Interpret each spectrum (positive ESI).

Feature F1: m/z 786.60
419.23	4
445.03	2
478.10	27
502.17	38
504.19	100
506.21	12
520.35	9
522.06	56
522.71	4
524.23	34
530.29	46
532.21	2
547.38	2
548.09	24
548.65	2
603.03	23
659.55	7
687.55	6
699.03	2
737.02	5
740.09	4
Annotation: Best ion formula, uncertain: C44H85NO8P+. RT 26.3 min.

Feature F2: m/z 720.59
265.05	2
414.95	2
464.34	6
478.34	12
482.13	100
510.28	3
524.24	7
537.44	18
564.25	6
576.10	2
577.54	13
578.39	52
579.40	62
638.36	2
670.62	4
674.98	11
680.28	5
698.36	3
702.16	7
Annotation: Best ion formula, uncertain: C40H83NO7P+. RT 28.9 min.

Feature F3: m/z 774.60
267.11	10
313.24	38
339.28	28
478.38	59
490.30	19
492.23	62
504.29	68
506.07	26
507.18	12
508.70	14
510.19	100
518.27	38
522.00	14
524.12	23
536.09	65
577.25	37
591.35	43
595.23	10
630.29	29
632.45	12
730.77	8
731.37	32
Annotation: Best ion formula, uncertain: C43H85NO8P+. RT 27.7 min.

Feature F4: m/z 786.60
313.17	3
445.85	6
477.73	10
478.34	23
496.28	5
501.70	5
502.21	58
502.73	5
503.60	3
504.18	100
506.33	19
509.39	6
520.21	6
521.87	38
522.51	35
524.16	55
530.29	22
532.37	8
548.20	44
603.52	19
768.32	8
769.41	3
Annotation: Best ion formula, uncertain: C44H85NO8P+. RT 26.8 min.

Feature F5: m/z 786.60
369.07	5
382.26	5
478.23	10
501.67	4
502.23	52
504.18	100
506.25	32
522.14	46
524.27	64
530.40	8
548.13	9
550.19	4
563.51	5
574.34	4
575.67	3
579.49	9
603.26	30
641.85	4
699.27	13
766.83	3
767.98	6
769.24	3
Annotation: Best ion formula, uncertain: C44H85NO8P+. RT 27.1 min.

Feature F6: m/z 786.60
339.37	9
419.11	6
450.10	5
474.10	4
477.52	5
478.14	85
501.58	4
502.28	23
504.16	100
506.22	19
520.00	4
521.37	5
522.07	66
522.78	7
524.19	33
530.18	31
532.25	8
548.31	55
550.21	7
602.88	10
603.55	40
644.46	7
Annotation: Best ion formula, uncertain: C44H85NO8P+. RT 26.4 min.

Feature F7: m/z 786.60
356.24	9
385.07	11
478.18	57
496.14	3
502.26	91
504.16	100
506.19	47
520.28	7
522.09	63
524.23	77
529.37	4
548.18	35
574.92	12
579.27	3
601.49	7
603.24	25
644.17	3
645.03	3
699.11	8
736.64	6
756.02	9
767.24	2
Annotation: Best ion formula, uncertain: C44H85NO8P+. RT 27.0 min.

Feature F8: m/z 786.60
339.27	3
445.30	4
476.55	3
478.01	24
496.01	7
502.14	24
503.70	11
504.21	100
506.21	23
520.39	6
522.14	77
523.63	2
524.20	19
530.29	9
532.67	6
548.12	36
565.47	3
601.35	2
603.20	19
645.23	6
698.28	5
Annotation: Best ion formula, uncertain: C44H85NO8P+. RT 26.4 min.

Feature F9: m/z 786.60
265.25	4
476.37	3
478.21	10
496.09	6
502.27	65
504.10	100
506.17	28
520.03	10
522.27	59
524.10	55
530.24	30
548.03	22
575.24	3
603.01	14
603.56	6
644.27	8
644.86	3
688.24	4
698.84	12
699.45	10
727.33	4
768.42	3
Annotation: Best ion formula, uncertain: C44H85NO8P+. RT 27.0 min.

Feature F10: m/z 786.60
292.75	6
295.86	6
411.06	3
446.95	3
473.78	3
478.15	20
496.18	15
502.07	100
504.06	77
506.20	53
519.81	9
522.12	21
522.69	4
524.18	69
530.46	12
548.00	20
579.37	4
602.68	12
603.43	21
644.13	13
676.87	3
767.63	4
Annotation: Best ion formula, uncertain: C44H85NO8P+. RT 27.0 min.

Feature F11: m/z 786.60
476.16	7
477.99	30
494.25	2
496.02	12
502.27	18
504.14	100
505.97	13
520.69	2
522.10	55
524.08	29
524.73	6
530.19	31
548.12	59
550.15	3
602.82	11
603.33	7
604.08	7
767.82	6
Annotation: Best ion formula, uncertain: C44H85NO8P+. This scan alone may not settle the call. RT 26.2 min.

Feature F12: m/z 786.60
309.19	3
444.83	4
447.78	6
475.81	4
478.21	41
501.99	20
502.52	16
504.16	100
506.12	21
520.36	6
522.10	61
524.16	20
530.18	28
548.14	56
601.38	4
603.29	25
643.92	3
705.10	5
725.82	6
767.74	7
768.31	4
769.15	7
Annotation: Best ion formula, uncertain: C44H85NO8P+. RT 26.4 min.

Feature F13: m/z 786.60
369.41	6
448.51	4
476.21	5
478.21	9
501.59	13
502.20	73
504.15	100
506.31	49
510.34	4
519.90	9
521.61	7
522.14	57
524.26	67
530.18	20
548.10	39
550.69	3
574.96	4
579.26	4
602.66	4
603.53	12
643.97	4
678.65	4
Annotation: Best ion formula, uncertain: C44H85NO8P+. RT 26.9 min.

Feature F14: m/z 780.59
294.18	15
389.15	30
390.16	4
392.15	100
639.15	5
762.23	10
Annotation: Best ion formula, uncertain: C45H83NO7P+. RT 31.5 min.

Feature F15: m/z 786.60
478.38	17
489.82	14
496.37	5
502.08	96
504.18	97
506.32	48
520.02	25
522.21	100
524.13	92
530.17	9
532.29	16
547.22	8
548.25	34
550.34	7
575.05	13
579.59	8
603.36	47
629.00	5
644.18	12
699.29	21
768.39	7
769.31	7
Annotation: Best ion formula, uncertain: C44H85NO8P+. RT 27.1 min.

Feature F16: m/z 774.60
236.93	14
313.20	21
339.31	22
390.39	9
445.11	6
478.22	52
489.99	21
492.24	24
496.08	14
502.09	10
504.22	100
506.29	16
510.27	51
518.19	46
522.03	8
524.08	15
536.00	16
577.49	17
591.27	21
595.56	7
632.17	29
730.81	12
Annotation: Best ion formula, uncertain: C43H85NO8P+. RT 27.7 min.

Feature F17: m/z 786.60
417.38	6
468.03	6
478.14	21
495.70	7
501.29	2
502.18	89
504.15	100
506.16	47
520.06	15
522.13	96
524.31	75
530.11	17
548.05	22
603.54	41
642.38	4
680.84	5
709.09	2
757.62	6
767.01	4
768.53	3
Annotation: Best ion formula, uncertain: C44H85NO8P+. RT 26.9 min.

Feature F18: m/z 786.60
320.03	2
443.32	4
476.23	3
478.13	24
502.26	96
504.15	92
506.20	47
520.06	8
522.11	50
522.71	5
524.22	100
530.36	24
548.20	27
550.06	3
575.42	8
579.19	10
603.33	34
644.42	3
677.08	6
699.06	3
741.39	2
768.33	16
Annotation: Best ion formula, uncertain: C44H85NO8P+. RT 27.0 min.

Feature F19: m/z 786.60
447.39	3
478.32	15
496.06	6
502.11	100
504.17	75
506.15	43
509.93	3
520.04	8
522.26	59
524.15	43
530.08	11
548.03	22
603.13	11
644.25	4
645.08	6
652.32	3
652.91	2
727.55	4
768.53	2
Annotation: Best ion formula, uncertain: C44H85NO8P+. RT 26.9 min.

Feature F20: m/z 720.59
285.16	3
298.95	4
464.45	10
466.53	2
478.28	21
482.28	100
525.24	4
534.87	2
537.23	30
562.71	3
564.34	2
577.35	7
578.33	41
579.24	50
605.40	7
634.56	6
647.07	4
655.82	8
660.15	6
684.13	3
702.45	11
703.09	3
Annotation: Best ion formula, uncertain: C40H83NO7P+. RT 28.9 min.

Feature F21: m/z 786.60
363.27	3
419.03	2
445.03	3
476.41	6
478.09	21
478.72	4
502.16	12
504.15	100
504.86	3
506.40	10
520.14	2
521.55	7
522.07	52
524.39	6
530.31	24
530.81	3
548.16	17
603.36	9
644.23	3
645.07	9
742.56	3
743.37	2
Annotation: Best ion formula, uncertain: C44H85NO8P+. This scan alone may not settle the call. RT 26.2 min.

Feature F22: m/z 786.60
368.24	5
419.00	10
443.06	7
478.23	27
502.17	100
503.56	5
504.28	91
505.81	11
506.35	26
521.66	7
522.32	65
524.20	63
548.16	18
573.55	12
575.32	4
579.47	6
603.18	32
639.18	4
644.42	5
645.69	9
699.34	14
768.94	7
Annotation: Best ion formula, uncertain: C44H85NO8P+. RT 27.1 min.

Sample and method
Organism: Homo sapiens
Preparation in this study: Lipid extraction from cultured fibroblasts; lipidomics by LC-MS.
Sample metadata: material: fibroblast cells; treatment: mock infection
Project: MetaboLights MTBLS652 - GNPS Infection-Induced Peroxisome Biogenesis Is a Metabolic Strategy for Herpesvirus Replication
Tags: GNPS Metabolomics MetaboLights
Repository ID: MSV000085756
